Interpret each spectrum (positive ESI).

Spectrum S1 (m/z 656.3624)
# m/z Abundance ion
143.121 6
171.112 10 C8H15N2O2+
199.109 7 C9H15N2O3+
204.084 8
254.152 6
272.165 7 C17H22NO2+
288.158 10
366.141 6
367.197 9
385.210 52
386.211 14
486.251 9
638.350 6 C29H48N7O9+
656.361 100 C29H50N7O10+ precursor
Annotation?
Ion C29H50N7O10+, likely [M+H]+ of C29H49N7O10; structure open. This scan alone may not settle the call. Eluted at 2.1 min.
Structure candidates for C29H49N7O10 [M+H]+, most likely first: CC(N)C(=O)NC(C(=O)NC(C(=O)N1CCCC1C(=O)N1CCCC1C(=O)NC(C(=O)NC(C)C(=O)O)C(C)O)C(C)O)C(C)C (in silico): 0.12; not listed: 0.88

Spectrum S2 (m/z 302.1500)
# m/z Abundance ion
114.054 7 C5H8NO2+
116.070 18 C5H10NO2+
130.066 19 C9H8N+
132.079 19 C9H10N+
142.120 9
144.080 6 C10H10N+
155.049 6 C11H7O+
159.092 66 C10H11N2+
160.093 11
170.061 12 C11H8NO+
241.098 9 C14H13N2O2+
285.123 100 C16H17N2O3+
286.132 11
302.150 31 C16H20N3O3+ precursor
Identity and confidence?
Likely trp-pro, NC(Cc1c[nH]c2ccccc12)C(=O)N1CCCC1C(=O)O or a close isomer (C16H19N3O3, [M+H]+). Class: Carboxylic acids and derivatives. Eluted at 2.3 min.
Structure candidates for C16H19N3O3 [M+H]+, most likely first: trp-pro, NC(Cc1c[nH]c2ccccc12)C(=O)N1CCCC1C(=O)O: 0.82; not listed: 0.18

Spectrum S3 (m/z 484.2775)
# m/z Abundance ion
116.070 7 C5H10NO2+
143.119 5 C7H15N2O+
153.098 5
157.109 5
163.006 4
171.118 10
187.021 4
187.104 5
213.125 100 C10H17N2O3+
214.131 6
246.191 4 C10H24N5O2+
272.170 5 C11H22N5O3+
307.143 5 C19H19N2O2+
314.174 26 C19H24NO3+
Best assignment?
Ion C22H38N5O7+, likely [M+H]+ of C22H37N5O7; structure open. This scan alone may not settle the call. Eluted at 1.9 min.

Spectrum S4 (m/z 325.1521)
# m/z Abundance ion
108.045 5 C6H6NO+
112.052 5
114.090 5
126.029 6 C4H4N3O2+
143.060 8 C9H7N2+
143.074 7
157.120 6
181.086 87 C10H13O3+
182.090 10
275.185 6
280.081 8
286.978 5
291.145 5
325.149 100 C14H21N4O5+ precursor
Best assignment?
Tentative composition C14H21N4O5+. This scan alone may not settle the call. Eluted at 2.0 min.

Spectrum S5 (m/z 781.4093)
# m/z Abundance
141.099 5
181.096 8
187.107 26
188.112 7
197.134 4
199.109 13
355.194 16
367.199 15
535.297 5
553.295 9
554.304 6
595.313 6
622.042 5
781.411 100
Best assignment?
Unassigned. Eluted at 2.0 min.

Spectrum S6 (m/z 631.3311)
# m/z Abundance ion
159.110 17
168.065 14 C8H10NO3+
186.109 13
187.104 11
201.131 24
212.096 12
245.088 15
245.114 92
286.175 16
337.111 11
387.219 18
514.748 11
525.020 11
631.335 100 C27H47N6O11+ precursor
What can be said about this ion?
Ion C27H47N6O11+, likely [M+H]+ of C27H46N6O11; structure open. This scan alone may not settle the call. Eluted at 1.9 min.

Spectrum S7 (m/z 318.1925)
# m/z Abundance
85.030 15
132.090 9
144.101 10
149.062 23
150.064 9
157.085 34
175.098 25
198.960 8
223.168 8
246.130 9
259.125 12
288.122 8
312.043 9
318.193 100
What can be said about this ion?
Ion formula C15H28NO6+; adduct and structure open. This scan alone may not settle the call. Eluted at 2.1 min.

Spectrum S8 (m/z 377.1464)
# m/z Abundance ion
75.045 5 C3H7O2+
117.067 4 C4H9N2O2+
157.051 5 C8H5N4+
172.086 15 C10H10N3+
173.090 8
199.071 5 C8H11N2O4+
200.078 6
221.152 5
236.123 5
243.088 47
346.151 6
359.135 5 C17H19N4O5+
366.845 5
377.146 100 C17H21N4O6+ precursor
Which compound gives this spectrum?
[M+H]+ of C17H20N4O6; best candidate, uncertain: Riboflavin, Cc1cc2nc3c(=O)[nH]c(=O)nc-3n(CC(O)C(O)C(O)CO)c2cc1C. Eluted at 2.3 min.
Structure candidates for C17H20N4O6 [M+H]+, most likely first: Riboflavin, Cc1cc2nc3c(=O)[nH]c(=O)nc-3n(CC(O)C(O)C(O)CO)c2cc1C: 0.58; Cc1ccc2c(nc3c(=O)[nH]c(=O)nc-3n2CC(O)C(O)C(O)CO)c1C: 0.08; not listed: 0.34

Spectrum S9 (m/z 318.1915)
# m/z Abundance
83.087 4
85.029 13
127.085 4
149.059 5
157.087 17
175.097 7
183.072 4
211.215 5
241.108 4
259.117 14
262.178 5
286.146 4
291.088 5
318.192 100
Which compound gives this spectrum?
Tentatively the lipid CAR 8:1;O2 (C15H27NO6, [M+H]+). Eluted at 2.1 min.

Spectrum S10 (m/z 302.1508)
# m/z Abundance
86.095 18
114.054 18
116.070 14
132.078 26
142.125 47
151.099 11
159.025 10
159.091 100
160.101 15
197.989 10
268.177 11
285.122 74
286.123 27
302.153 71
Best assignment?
By mass alone: 116.070 C5H10NO2+, 86.095 C5H12N+. Often a marker: 86.095 (leucine or isoleucine immonium); isomers are possible. Eluted at 2.3 min.

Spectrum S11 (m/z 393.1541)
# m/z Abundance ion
120.085 11
203.077 12 C6H11N4O4+
216.088 100
217.095 12
218.104 10
225.065 10 C13H9N2O2+
230.102 9 C10H16NO5+
240.089 28 C12H10N5O+
246.098 14
300.108 46 C14H14N5O3+
301.118 11
361.129 12
375.138 13 C16H19N6O5+
393.151 63 C16H21N6O6+ precursor
What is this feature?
Tentative composition C16H21N6O6+. This scan alone may not settle the call. Eluted at 2.3 min.
Structure candidates for C16H20N6O6 [M+H]+, most likely first: COC(=O)NC(C(=O)OC)C(O)Cc1c(C)nc2n(C)c3nc[nH]c3c(=O)n12: 0.25; not listed: 0.75

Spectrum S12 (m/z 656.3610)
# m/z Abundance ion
126.051 8
138.056 9
143.119 14 C7H15N2O+
145.094 7
187.107 12 C8H15N2O3+
199.108 20 C9H15N2O3+
204.067 6 C11H10NO3+
204.089 15 C9H10N5O+
288.155 21
325.199 6
385.209 98
386.211 13
387.214 11
656.362 100 C29H50N7O10+ precursor
Annotation?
Ion C29H50N7O10+, likely [M+H]+ of C29H49N7O10; structure open. Class: Polypeptides. This scan alone may not settle the call. Eluted at 2.1 min.
Structure candidates for C29H49N7O10 [M+H]+, most likely first: CC(N)C(=O)NC(C(=O)NC(C(=O)N1CCCC1C(=O)N1CCCC1C(=O)NC(C(=O)NC(C)C(=O)O)C(C)O)C(C)O)C(C)C (in silico): 0.12; not listed: 0.88

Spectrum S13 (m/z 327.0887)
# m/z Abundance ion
122.061 9 C7H8NO+
152.056 13 C5H6N5O+
165.025 14
182.050 100 C6H8N5S+
183.032 10 C6H7N4OS+
194.949 11
208.027 64 C7H6N5OS+
209.039 16 C9H9N2O2S+
213.068 12 C9H13N2O2S+
269.092 10
275.059 11
301.181 10
304.110 10
327.086 53 C11H15N6O4S+ precursor
Best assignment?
Tentative composition C11H15N6O4S+. Eluted at 2.3 min.
Structure candidates for C11H14N6O4S [M+H]+, most likely first: CSc1nc(NC(=O)NC(C(=O)O)C(C)O)c2[nH]cnc2n1: 0.40; not listed: 0.60

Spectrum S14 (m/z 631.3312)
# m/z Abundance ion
159.111 14
187.107 25 C8H15N2O3+
201.122 13 C9H17N2O3+
245.114 100
246.114 22
247.116 12
286.177 31
346.161 26
352.297 10 C20H38N3O2+
387.221 16
455.996 11
489.379 10
622.036 16
631.333 82 C27H47N6O11+ precursor
What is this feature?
Ion C27H47N6O11+, likely [M+H]+ of C27H46N6O11; structure open. This scan alone may not settle the call. Eluted at 1.9 min.

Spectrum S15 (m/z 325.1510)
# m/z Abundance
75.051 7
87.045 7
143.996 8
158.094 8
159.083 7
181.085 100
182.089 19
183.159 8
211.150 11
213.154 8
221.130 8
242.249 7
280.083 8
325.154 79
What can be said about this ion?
By mass alone: 87.045 C4H7O2+. Eluted at 2.0 min.

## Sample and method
Organism: Homo sapiens
Acquired on: impact
Study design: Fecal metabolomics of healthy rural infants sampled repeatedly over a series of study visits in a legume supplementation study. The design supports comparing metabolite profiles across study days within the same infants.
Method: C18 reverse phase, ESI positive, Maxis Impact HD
Clinical group: healthy
Material: feces
Time: day 2
Extract: ethanol-water (9:1)
Project: Malawi Legume Study
